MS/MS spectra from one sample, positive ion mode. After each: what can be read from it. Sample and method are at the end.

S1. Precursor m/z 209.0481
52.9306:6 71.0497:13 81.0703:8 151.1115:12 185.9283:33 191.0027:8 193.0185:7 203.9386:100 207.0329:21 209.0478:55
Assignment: Likely inorganic or metal-containing ion. Eluted at 4.3 min.

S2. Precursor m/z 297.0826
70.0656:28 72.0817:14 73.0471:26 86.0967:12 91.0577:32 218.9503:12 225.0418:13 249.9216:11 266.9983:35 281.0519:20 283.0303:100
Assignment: Likely iron adduct ion: FeC10H25O4S+. Eluted at 4.5 min.

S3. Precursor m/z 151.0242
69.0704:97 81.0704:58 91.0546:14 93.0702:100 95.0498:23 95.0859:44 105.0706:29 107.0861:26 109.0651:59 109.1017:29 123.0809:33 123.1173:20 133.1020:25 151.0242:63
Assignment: Formula: undetermined. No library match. Eluted at 4.6 min.

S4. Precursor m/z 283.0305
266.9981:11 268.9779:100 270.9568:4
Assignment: Likely inorganic or metal-containing ion. Eluted at 4.5 min.

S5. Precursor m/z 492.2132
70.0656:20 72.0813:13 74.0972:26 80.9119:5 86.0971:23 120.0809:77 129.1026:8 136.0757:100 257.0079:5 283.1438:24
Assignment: [M+H]+ of C27H29N3O6; a weak lead is Phe-Tyr-Tyr, NC(Cc1ccccc1)C(=O)NC(Cc1ccc(O)cc1)C(=O)NC(Cc1ccc(O)cc1)C(=O)O or something close to it. Eluted at 4.8 min.
Peaks:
- m/z 70.0656 C4H8N+
- m/z 72.0813 C4H10N+
- m/z 74.0972 C4H12N+
- m/z 86.0971 C5H12N+
- m/z 120.0809 C8H10N+
- m/z 129.1026 C6H13N2O+
- m/z 136.0757 C8H10NO+
Candidates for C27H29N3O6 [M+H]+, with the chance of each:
- Tyr-Phe-Tyr, NC(Cc1ccc(O)cc1)C(=O)NC(Cc1ccccc1)C(=O)NC(Cc1ccc(O)cc1)C(=O)O 26%
- Phe-Tyr-Tyr, NC(Cc1ccccc1)C(=O)NC(Cc1ccc(O)cc1)C(=O)NC(Cc1ccc(O)cc1)C(=O)O 19%
- other 55%

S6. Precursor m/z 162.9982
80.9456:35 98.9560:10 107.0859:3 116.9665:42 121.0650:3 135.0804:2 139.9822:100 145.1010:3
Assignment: Likely inorganic or metal-containing ion. Eluted at 4.7 min.

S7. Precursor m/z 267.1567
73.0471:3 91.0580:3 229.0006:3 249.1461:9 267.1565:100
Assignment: [M+Na]+ of C13H24O4; a weak lead is Brassylic acid, O=C(O)CCCCCCCCCCCC(=O)O or something close to it. Eluted at 4.5 min.
Peaks:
- m/z 249.1461 C13H22NaO3+
- m/z 267.1565 precursor
Candidates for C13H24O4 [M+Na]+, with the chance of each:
- Brassylic acid, O=C(O)CCCCCCCCCCCC(=O)O 52%
- other 48%

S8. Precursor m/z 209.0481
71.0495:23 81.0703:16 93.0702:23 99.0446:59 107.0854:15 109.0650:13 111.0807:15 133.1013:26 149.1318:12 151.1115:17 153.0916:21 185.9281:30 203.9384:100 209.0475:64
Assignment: Likely inorganic or metal-containing ion. This scan alone may not settle the call. Eluted at 4.9 min.

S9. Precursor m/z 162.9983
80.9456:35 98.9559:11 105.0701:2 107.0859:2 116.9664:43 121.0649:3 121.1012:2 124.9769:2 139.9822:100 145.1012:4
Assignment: Likely inorganic or metal-containing ion. Eluted at 4.5 min.

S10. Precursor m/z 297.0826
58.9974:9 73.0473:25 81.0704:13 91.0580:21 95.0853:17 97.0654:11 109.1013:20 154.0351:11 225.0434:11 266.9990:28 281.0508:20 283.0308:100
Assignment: Small ions: 97.0654 C6H9O+, 81.0704 C6H9+. Formula: undetermined. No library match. Eluted at 5.0 min.

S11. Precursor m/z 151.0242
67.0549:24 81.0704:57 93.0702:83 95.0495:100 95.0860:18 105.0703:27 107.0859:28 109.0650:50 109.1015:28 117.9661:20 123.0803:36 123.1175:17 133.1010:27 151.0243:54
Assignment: Formula: undetermined. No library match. Eluted at 4.9 min.

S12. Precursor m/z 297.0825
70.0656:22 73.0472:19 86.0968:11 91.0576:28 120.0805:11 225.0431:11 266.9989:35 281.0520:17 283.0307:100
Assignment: Likely iron adduct ion: FeC10H25O4S+. Eluted at 4.8 min.

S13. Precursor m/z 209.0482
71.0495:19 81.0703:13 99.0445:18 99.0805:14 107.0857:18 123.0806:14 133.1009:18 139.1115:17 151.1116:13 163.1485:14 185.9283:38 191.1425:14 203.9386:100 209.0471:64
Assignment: Likely inorganic or metal-containing ion. This scan alone may not settle the call. Eluted at 4.7 min.

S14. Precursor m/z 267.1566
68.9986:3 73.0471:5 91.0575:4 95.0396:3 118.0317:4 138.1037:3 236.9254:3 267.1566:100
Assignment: The ion is C13H24NaO4+. This scan alone may not settle the call. Eluted at 4.4 min.

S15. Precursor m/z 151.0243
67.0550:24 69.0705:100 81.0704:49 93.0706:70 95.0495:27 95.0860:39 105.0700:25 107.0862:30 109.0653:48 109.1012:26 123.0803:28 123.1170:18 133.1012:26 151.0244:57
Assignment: Formula: undetermined. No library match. Eluted at 4.7 min.

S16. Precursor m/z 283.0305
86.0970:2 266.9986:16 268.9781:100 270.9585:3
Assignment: Likely inorganic or metal-containing ion. Eluted at 4.6 min.

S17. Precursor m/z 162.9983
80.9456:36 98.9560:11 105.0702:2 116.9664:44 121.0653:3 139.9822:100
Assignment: Likely inorganic or metal-containing ion. Eluted at 4.3 min.

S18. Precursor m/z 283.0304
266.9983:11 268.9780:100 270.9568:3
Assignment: Likely inorganic or metal-containing ion. Eluted at 4.9 min.

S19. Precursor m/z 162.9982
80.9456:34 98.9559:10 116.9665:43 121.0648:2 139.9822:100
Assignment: Likely inorganic or metal-containing ion. Eluted at 4.6 min.

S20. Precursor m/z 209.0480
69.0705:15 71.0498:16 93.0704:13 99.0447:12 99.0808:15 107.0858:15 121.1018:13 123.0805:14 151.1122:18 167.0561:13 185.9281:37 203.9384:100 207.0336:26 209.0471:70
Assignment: Likely inorganic or metal-containing ion. This scan alone may not settle the call. Eluted at 4.6 min.

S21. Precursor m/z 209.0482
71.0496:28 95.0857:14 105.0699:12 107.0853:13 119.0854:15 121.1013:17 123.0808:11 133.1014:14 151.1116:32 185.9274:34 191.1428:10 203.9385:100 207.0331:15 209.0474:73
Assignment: Likely inorganic or metal-containing ion. This scan alone may not settle the call. Eluted at 4.4 min.

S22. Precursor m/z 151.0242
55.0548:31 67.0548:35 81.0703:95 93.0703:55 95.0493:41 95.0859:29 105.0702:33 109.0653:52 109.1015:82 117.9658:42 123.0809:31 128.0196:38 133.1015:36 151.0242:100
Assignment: Formula: undetermined. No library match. Eluted at 4.4 min.

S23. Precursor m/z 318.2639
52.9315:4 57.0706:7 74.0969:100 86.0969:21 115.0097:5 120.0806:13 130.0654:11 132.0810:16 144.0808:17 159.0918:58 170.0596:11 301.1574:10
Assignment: Small ions: 159.0918 C10H11N2+, 86.0969 C5H12N+, 74.0969 C4H12N+. Formula: undetermined. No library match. Eluted at 4.9 min.

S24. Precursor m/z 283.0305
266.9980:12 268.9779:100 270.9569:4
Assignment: Likely inorganic or metal-containing ion. Eluted at 4.4 min.

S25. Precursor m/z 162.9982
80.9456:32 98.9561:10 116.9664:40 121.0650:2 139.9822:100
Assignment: Likely inorganic or metal-containing ion. Eluted at 4.4 min.

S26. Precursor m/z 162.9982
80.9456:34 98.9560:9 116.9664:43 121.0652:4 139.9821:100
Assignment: Likely inorganic or metal-containing ion. Eluted at 4.9 min.

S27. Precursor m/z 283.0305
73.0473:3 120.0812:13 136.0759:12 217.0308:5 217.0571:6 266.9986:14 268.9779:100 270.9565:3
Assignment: Likely inorganic or metal-containing ion. Eluted at 4.7 min.

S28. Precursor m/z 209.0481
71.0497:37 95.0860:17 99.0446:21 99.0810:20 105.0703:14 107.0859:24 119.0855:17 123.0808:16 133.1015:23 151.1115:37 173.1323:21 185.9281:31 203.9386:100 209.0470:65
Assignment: Likely inorganic or metal-containing ion. This scan alone may not settle the call. Eluted at 4.5 min.

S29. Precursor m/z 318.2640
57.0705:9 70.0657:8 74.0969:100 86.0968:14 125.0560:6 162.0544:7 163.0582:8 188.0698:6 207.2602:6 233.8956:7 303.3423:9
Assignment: Tentative formulas, best first: C17H36NO4+ (score 0.74, explains 52%). If C17H36NO4+: assigned ions: 86.0968 C5H12N+, 74.0969 C4H12N+, 70.0657 C4H8N+, 57.0705 C4H9+. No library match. Eluted at 4.4 min.

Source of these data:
Species: Fischerella muscicola PCC 7414
MS platform: Q Exactive HF
Setting: shaking flask culture
Extract: solid phase extraction
Material: culture supernatant
Project: Non-targeted metabolomics with extracts of 20 cyanobacterial strains - contribution to microbeMASST
Tags: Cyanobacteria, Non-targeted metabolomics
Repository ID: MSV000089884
